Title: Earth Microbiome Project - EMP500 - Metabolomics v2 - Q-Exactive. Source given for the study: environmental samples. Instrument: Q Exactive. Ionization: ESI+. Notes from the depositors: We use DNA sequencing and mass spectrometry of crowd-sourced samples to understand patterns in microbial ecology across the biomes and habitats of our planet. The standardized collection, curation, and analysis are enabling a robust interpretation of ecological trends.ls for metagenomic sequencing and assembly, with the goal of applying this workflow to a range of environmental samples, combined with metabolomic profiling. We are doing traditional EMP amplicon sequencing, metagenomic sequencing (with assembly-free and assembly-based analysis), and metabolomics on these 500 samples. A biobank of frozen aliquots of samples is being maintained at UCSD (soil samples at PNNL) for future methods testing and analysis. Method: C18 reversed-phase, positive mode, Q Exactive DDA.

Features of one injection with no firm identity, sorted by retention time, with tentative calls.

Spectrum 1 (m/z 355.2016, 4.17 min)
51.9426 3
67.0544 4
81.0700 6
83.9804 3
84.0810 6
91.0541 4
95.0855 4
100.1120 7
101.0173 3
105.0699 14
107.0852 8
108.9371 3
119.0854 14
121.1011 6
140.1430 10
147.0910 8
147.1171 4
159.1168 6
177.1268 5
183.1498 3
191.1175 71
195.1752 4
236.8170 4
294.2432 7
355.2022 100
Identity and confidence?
Assigned ions: 191.1175 C11H15N2O+, 105.0699 C8H9+. Ion formula probably C21H27N2O3+. Confidence 0.84.

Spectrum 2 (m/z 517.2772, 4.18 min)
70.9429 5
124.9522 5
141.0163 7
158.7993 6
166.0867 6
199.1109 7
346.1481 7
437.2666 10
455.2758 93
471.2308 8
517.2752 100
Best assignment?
Fragment formulas: 455.2758 C26H40NaO5+, 437.2666 C26H38NaO4+, 199.1109 C14H15O+, 141.0163 C4H6NaO4+. Ion formula probably C27H42NaO8+. Confidence 0.84.

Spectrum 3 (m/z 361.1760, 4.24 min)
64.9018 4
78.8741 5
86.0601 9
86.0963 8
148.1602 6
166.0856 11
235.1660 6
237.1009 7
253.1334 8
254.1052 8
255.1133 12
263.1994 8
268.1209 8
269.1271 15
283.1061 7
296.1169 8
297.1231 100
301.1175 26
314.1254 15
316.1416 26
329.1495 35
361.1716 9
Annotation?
Fragment formulas: 329.1495 C18H21N2O4+, 297.1231 C17H17N2O3+. Ion C19H25N2O5+, likely [M+H]+ of C19H24N2O5; structure open. Confidence 0.86.

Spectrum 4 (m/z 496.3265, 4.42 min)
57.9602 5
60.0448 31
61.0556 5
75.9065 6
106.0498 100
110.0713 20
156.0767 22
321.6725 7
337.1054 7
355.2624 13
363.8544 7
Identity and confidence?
Ion C27H46NO7+, likely [M+H]+ of C27H45NO7; structure open. Class: Steroids and steroid derivatives. Confidence 0.75.
Chance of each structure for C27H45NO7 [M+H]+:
- Ser-CA, CC(CCC(=O)NC(CO)C(=O)O)C1CCC2C3C(O)CC4CC(O)CCC4(C)C3CC(O)C12C, p=0.10
- other, p=0.90

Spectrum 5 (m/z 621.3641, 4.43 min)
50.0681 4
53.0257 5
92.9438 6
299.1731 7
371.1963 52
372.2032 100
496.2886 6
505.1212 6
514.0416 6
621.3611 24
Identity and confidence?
Ion C35H49N4O6+, likely [M+H]+ of C35H48N4O6; structure open. Class: Tetrapyrroles and derivatives. Confidence 0.80.
Chance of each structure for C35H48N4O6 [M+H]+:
- CCC1=C(C)C(Cc2[nH]c(C=C3N=C(CC4NC(=O)C(C)C4CC)C(C)=C3CCC(=O)OC)c(CCC(=O)OC)c2C)NC1=O (in silico), p=0.18
- other, p=0.82

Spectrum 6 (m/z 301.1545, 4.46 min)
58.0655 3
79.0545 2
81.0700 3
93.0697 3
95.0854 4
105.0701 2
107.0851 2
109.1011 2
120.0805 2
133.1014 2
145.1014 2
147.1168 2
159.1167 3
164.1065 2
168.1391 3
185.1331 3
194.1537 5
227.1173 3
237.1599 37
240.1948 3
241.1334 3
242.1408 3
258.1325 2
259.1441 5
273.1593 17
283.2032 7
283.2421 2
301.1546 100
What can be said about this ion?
Ion formula C17H21N2O3+; adduct and structure open. This scan alone may not settle the call.

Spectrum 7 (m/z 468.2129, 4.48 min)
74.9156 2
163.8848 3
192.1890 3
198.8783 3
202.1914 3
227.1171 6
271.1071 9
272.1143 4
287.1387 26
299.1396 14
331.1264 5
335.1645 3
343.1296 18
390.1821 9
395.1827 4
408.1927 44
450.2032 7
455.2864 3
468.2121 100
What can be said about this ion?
Peaks explained: 450.2032 C25H28N3O5+, 390.1821 C23H24N3O3+, 343.1296 C18H19N2O5+, 299.1396 C17H19N2O3+, 287.1387 C16H19N2O3+, 271.1071 C15H15N2O3+. Ion C25H30N3O6+, likely [M+H]+ of C25H29N3O6; structure open. Class: Tetrapyrroles and derivatives. Confidence 0.97.
Chance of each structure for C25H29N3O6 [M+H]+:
- CCC1=C(C)C(=Cc2[nH]c(C=C3NC(=O)C(C)=C3CCC(=O)O)c(CCC(=O)O)c2C)NC1=O (in silico), p=0.10
- CCC1=C(C)C(=O)NC1=Cc1[nH]c(C=C2NC(=O)C(C)=C2CCC(=O)O)c(CCC(=O)O)c1C (in silico), p=0.03
- other, p=0.87

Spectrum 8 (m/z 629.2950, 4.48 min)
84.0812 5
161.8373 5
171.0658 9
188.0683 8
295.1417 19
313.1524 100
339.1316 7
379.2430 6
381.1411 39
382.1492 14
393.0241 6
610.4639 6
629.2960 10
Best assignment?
Peaks explained: 313.1524 C16H22N2NaO3+, 295.1417 C16H20N2NaO2+, 188.0683 C9H11NNaO2+. Ion C33H42N4NaO7+, likely [M+Na]+ of C33H42N4O7; structure open. Class: Tetrapyrroles and derivatives. Confidence 0.80.

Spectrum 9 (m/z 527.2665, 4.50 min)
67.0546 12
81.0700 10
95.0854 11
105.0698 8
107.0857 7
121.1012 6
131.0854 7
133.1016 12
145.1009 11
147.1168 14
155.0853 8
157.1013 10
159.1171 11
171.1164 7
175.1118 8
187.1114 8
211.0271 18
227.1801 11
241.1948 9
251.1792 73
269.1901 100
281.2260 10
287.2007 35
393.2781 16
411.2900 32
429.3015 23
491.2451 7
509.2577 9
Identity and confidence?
Ion formula probably C27H43O8S+. Class: Steroids and steroid derivatives. Confidence 0.54.

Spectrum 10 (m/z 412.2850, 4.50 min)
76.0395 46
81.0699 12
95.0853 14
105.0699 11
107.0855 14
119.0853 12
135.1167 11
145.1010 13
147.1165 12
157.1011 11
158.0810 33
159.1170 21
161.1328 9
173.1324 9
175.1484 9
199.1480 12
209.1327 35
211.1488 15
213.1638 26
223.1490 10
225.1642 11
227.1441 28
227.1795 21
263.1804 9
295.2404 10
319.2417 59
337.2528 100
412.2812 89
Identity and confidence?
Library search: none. Candidate ion formulas, none certain: C26H38NO3+ (90% of fragment height). Precursor loses C2H5NO2 to 337.2528. Fragments with one fitting formula: 159.1170 C12H15+, 158.0810 C7H12NO3+, 76.0395 C2H6NO2+.

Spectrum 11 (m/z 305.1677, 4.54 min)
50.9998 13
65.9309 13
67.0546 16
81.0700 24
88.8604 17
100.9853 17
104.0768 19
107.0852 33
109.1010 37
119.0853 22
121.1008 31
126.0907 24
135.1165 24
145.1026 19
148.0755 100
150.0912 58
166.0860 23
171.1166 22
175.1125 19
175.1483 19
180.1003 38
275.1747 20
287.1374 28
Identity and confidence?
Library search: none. No formula scored well. Fragments with one fitting formula: 150.0912 C9H12NO+, 109.1010 C8H13+, 107.0852 C8H11+.

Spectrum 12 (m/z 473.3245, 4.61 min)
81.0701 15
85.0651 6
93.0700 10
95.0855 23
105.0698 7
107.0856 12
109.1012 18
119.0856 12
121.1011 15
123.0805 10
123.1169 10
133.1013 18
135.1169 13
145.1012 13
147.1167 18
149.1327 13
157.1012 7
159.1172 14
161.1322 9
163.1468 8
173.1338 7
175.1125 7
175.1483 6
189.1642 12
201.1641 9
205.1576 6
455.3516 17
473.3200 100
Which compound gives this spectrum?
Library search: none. Candidate ion formulas, none certain: C29H45O5+ (91% of fragment height). Fragments with one fitting formula: 147.1167 C11H15+, 109.1012 C8H13+, 95.0855 C7H11+.

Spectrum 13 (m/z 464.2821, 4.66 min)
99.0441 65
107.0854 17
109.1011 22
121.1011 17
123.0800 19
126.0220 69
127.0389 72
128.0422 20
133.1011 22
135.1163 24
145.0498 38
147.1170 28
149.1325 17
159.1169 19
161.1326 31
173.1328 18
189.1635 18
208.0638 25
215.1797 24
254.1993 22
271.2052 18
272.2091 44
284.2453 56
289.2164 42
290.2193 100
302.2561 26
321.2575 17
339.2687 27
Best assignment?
Ion formula probably C26H42NO4S+. Confidence 0.80.

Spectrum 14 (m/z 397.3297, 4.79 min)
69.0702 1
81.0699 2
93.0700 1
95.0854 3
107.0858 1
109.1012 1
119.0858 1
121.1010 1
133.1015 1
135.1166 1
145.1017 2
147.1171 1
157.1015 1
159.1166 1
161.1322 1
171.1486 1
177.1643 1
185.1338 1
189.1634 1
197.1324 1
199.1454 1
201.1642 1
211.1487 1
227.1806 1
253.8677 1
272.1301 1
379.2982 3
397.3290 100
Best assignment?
Ion formula probably C24H45O4+. This scan alone may not settle the call. Confidence 0.53.
Chance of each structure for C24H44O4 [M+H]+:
- butyl (Z,12R)-12-acetyloxyoctadec-9-enoate, CCCCCCC(CC=CCCCCCCCC(=O)OCCCC)OC(C)=O, p=0.07
- 2,2-bis(hydroxymethyl)butyl (9E,12E)-octadeca-9,12-dienoate, CCCCCC=CCC=CCCCCCCCC(=O)OCC(CC)(CO)CO, p=0.06
- other, p=0.87

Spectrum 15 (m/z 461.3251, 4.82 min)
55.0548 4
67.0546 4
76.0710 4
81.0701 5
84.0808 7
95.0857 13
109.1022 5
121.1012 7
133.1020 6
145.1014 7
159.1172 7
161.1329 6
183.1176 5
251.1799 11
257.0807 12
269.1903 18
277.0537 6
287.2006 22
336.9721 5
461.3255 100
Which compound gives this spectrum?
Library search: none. No formula scored well. Fragments with one fitting formula: 145.1014 C11H13+, 121.1012 C9H13+, 95.0857 C7H11+.

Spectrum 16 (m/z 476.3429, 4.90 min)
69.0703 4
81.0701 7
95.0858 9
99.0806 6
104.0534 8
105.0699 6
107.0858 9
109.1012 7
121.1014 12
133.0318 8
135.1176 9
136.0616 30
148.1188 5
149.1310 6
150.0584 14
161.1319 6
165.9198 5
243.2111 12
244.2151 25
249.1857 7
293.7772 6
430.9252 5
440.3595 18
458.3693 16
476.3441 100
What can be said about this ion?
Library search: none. No formula scored well. Fragments with one fitting formula: 136.0616 C5H6N5+, 121.1014 C9H13+, 95.0858 C7H11+. Possible markers: 136.0616 (protonated adenine).

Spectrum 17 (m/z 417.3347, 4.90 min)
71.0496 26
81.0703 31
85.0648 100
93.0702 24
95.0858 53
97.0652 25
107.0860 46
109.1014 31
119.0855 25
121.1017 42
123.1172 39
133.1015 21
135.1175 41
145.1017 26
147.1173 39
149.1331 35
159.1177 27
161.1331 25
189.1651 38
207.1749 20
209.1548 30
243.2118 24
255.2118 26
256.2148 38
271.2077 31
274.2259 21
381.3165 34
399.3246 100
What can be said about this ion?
Ion formula probably C27H45O3+. This scan alone may not settle the call. Confidence 0.61.
Chance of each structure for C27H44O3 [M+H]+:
- Secalciferol, C=C1CCC(O)CC1=CC=C1CCCC2(C)C1CCC2C(C)CCC(O)C(C)(C)O, p=0.11
- C=C1CCC(O)CC1=CC=C1CCCC2(C)C1CCC2C(C)CCCC(C)(O)CO, p=0.04
- Calcitriol, C=C1C(=CC=C2CCCC3(C)C2CCC3C(C)CCCC(C)(C)O)CC(O)CC1O, p=0.03
- other, p=0.82

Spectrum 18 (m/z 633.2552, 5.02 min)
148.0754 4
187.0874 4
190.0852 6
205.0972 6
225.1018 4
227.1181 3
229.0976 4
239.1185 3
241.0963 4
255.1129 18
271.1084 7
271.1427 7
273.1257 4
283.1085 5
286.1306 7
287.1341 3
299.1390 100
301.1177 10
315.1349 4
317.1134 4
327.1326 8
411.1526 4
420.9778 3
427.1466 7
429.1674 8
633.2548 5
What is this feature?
Ion formula probably C33H37N4O9+. Confidence 0.66.

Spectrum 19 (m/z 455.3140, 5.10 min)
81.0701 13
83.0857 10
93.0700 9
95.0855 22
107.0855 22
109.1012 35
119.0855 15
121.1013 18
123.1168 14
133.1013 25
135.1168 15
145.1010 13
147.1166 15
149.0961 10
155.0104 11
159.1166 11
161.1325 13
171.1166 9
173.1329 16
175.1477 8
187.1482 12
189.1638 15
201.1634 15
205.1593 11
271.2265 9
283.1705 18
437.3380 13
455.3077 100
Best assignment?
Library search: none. No formula scored well. Fragments with one fitting formula: 133.1013 C10H13+, 109.1012 C8H13+, 107.0855 C8H11+.
